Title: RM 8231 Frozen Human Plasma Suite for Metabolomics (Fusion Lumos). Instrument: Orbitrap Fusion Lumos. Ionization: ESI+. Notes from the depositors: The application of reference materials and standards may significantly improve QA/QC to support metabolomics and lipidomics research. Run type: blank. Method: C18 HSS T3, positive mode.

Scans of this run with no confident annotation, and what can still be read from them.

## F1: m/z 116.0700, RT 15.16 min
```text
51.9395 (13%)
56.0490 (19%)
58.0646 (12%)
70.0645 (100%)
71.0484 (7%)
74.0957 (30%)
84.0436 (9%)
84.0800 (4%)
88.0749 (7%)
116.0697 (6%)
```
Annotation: Tentatively Proline, O=C(O)C1CCCN1 (C5H9NO2, [M+H]+). Likely class: Carboxylic acids and derivatives. Estimated probability 0.68.
Candidates for C5H9NO2 [M+H]+, with the chance of each: Proline, O=C(O)C1CCCN1, p=0.68 | not listed, p=0.32
Assigned peaks: 56.0490: C3H6N+ | 58.0646: C3H8N+ | 70.0645: C4H8N+ | 71.0484: C4H7O+ | 84.0436: C4H6NO+ | 88.0749: C4H10NO+ | 116.0697: precursor

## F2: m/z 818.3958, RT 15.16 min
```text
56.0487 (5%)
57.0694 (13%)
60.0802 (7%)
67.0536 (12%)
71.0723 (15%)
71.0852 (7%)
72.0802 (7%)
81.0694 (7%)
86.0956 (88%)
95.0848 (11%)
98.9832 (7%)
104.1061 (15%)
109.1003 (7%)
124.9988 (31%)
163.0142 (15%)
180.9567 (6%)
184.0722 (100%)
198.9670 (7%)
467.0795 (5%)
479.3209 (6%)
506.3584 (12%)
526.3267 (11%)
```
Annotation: By mass alone: 109.1003 C8H13+, 104.1061 C5H14NO+, 95.0848 C7H11+, 86.0956 C5H12N+, 81.0694 C6H9+, 72.0802 C4H10N+, 71.0852 C5H11+, 67.0536 C5H7+, 60.0802 C3H10N+, 57.0694 C4H9+. No confident formula. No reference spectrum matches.

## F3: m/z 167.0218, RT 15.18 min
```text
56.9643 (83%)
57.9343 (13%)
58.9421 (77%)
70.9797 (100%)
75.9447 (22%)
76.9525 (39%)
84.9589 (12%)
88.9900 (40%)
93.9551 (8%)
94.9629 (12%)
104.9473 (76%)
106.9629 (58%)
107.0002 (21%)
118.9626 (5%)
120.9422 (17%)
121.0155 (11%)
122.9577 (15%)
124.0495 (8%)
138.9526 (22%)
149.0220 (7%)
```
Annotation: Reads as inorganic or metal-containing ion. Estimated probability 0.80.

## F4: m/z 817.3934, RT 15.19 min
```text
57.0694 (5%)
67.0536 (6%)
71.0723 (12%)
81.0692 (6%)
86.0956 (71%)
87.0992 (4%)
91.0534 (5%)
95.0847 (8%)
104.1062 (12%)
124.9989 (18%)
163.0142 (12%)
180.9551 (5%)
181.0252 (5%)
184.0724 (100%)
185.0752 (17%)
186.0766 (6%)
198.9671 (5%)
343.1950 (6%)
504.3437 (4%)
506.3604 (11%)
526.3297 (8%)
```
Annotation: By mass alone: 104.1062 C5H14NO+, 95.0847 C7H11+, 86.0956 C5H12N+, 81.0692 C6H9+, 67.0536 C5H7+, 57.0694 C4H9+. No confident formula. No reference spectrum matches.

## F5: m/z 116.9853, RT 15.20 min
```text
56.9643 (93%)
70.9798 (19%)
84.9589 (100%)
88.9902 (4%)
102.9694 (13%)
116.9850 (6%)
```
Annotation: Reads as inorganic or metal-containing ion. Estimated probability 0.80.

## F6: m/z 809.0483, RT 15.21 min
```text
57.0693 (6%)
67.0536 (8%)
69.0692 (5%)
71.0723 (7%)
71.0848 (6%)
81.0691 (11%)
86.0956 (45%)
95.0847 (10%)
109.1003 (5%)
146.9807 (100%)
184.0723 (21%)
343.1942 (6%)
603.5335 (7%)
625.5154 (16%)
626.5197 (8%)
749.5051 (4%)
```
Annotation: By mass alone: 95.0847 C7H11+, 86.0956 C5H12N+, 81.0691 C6H9+, 71.0848 C5H11+, 67.0536 C5H7+, 57.0693 C4H9+. No confident formula. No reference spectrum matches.

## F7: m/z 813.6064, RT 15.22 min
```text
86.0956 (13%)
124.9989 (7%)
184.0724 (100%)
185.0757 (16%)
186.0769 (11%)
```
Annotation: Best ion formula, uncertain: C43H87N2NaO8P+. This ion alone may not settle the call. Estimated probability 0.72.
Assigned peaks: 86.0956: C5H12N+

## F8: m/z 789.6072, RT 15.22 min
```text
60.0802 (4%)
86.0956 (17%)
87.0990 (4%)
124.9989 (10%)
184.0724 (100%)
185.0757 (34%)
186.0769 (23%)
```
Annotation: Best ion formula, uncertain: C43H86N2O8P+. This ion alone may not settle the call. Estimated probability 0.75.
Assigned peaks: 60.0802: C3H10N+ | 86.0956: C5H12N+ | 124.9989: C2H6O4P+ | 184.0724: C5H15NO4P+

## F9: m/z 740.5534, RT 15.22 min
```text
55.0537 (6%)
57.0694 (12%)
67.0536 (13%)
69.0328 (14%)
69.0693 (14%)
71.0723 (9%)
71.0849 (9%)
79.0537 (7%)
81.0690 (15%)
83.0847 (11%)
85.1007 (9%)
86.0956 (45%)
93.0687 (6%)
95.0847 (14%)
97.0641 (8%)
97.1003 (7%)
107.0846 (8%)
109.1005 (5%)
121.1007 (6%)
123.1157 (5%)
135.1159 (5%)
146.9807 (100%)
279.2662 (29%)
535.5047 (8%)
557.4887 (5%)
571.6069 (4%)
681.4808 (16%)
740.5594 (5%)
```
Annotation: Ion C40H80NNaO7P+, likely [M+Na]+ of C40H80NO7P; structure open. Likely class: Glycerophospholipids. Estimated probability 0.88.
Assigned peaks: 55.0537: C4H7+ | 57.0694: C4H9+ | 67.0536: C5H7+ | 69.0328: C4H5O+ | 69.0693: C5H9+ | 71.0849: C5H11+ | 79.0537: C6H7+ | 81.0690: C6H9+ | 83.0847: C6H11+ | 85.1007: C6H13+ | 86.0956: C5H12N+ | 93.0687: C7H9+ | 95.0847: C7H11+ | 97.0641: C6H9O+ | 97.1003: C7H13+ | 107.0846: C8H11+ | 109.1005: C8H13+ | 121.1007: C9H13+ | 123.1157: C9H15+ | 135.1159: C10H15+ | 146.9807: C2H5NaO4P+ | 279.2662: C19H35O+ | 535.5047: C35H67O3+ | 557.4887: C37H65O3+ | 740.5594: precursor

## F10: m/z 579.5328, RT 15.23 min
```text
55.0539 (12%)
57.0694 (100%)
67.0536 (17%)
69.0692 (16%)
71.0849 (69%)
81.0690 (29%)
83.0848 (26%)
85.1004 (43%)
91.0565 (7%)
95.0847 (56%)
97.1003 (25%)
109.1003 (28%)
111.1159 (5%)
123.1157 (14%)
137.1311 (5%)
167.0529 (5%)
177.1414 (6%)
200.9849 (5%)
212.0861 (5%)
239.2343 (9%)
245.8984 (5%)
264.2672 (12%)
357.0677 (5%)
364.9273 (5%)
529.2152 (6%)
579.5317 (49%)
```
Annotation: Ion C37H71O4+, likely [M+H-H2O]+ of C37H72O5; structure open. Likely class: Glycerolipids. Estimated probability 0.86.
Assigned peaks: 55.0539: C4H7+ | 57.0694: C4H9+ | 67.0536: C5H7+ | 69.0692: C5H9+ | 71.0849: C5H11+ | 81.0690: C6H9+ | 83.0848: C6H11+ | 85.1004: C6H13+ | 95.0847: C7H11+ | 97.1003: C7H13+ | 109.1003: C8H13+ | 111.1159: C8H15+ | 123.1157: C9H15+ | 137.1311: C10H17+ | 239.2343: C16H31O+ | 579.5317: precursor

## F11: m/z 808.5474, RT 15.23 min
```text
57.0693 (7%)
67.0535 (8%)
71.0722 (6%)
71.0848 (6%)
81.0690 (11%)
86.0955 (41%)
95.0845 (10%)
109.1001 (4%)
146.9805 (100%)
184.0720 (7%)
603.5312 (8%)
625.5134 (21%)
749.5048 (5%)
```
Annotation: By mass alone: 95.0845 C7H11+, 86.0955 C5H12N+, 81.0690 C6H9+, 71.0848 C5H11+, 67.0535 C5H7+, 57.0693 C4H9+. No confident formula. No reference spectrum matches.

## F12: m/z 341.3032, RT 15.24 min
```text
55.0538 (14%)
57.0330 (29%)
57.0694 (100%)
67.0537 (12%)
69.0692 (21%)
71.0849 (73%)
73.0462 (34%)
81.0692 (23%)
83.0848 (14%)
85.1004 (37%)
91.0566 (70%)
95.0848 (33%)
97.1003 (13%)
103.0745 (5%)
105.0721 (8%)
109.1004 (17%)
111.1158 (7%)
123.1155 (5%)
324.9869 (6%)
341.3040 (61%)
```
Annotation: Likely the lipid MG 18:0 (C21H42O4, [M+H-H2O]+). Estimated probability 0.83.
Assigned peaks: 55.0538: C4H7+ | 57.0330: C3H5O+ | 57.0694: C4H9+ | 67.0537: C5H7+ | 69.0692: C5H9+ | 71.0849: C5H11+ | 81.0692: C6H9+ | 83.0848: C6H11+ | 85.1004: C6H13+ | 95.0848: C7H11+ | 97.1003: C7H13+ | 103.0745: C5H11O2+ | 109.1004: C8H13+ | 111.1158: C8H15+ | 123.1155: C9H15+ | 341.3040: precursor

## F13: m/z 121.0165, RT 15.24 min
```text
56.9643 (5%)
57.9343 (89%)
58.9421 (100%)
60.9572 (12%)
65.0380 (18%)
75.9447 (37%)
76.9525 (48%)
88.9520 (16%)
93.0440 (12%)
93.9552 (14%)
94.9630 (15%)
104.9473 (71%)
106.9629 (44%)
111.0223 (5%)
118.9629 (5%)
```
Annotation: Reads as inorganic or metal-containing ion. Estimated probability 0.80.

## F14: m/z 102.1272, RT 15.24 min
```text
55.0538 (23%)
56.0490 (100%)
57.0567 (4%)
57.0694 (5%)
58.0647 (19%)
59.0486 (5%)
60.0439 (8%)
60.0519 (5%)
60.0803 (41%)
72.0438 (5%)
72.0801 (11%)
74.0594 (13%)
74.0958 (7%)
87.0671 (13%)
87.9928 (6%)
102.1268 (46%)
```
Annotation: Ion C6H16N+, likely [M+H]+ of C6H15N; structure open.

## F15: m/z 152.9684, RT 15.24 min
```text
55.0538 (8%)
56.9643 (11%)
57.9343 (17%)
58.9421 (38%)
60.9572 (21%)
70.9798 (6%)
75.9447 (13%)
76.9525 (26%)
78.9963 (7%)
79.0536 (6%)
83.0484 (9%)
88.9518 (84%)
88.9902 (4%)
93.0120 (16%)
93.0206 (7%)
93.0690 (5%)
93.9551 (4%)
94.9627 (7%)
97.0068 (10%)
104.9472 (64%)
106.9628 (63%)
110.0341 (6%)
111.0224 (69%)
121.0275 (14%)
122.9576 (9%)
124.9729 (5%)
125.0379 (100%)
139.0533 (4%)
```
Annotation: Mass differences fit CH2O2 to 106.9628, CH2O2 + H2O to 88.9518. No confident formula. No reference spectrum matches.

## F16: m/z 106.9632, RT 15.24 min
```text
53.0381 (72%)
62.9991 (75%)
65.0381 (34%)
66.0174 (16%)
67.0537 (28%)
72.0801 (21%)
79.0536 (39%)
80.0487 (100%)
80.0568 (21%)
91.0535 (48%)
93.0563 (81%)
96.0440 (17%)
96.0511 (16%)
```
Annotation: No confident formula. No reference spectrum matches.

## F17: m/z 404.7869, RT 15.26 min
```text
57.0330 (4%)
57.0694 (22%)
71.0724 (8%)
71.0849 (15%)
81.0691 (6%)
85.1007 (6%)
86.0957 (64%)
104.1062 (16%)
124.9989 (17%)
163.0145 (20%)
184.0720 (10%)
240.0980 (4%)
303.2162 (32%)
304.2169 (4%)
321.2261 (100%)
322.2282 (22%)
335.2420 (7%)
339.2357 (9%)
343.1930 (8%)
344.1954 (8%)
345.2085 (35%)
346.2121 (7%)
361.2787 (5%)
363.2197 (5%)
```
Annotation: By mass alone: 104.1062 C5H14NO+, 86.0957 C5H12N+, 85.1007 C6H13+, 81.0691 C6H9+, 71.0849 C5H11+, 57.0694 C4H9+. Possible markers: 104.1062 (choline). No confident formula. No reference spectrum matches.

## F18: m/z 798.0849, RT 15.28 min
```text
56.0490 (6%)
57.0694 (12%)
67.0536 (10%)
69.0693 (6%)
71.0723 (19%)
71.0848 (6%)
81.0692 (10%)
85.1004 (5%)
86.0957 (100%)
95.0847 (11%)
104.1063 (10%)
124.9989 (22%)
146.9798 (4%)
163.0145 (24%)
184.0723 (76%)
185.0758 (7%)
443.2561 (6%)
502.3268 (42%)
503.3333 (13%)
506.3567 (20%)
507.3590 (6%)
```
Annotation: By mass alone: 104.1063 C5H14NO+, 95.0847 C7H11+, 86.0957 C5H12N+, 81.0692 C6H9+, 71.0848 C5H11+, 69.0693 C5H9+, 67.0536 C5H7+, 57.0694 C4H9+, 56.0490 C3H6N+. No confident formula. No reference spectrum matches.

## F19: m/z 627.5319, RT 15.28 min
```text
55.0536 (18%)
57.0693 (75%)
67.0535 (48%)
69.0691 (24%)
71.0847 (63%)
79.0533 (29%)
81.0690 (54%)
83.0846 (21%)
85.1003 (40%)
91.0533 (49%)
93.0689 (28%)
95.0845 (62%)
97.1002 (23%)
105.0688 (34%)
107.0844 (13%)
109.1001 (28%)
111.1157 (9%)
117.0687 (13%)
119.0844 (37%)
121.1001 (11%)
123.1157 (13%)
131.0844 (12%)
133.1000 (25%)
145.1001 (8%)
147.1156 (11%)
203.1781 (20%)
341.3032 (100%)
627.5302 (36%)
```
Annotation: Best ion formula, uncertain: C41H71O4+. Estimated probability 0.51.
Assigned peaks: 55.0536: C4H7+ | 57.0693: C4H9+ | 67.0535: C5H7+ | 69.0691: C5H9+ | 71.0847: C5H11+ | 79.0533: C6H7+ | 81.0690: C6H9+ | 83.0846: C6H11+ | 85.1003: C6H13+ | 91.0533: C7H7+ | 93.0689: C7H9+ | 95.0845: C7H11+ | 97.1002: C7H13+ | 105.0688: C8H9+ | 107.0844: C8H11+ | 109.1001: C8H13+ | 111.1157: C8H15+ | 117.0687: C9H9+ | 119.0844: C9H11+ | 121.1001: C9H13+ | 123.1157: C9H15+ | 131.0844: C10H11+ | 133.1000: C10H13+ | 145.1001: C11H13+ | 147.1156: C11H15+ | 203.1781: C15H23+ | 341.3032: C21H41O3+ | 627.5302: precursor
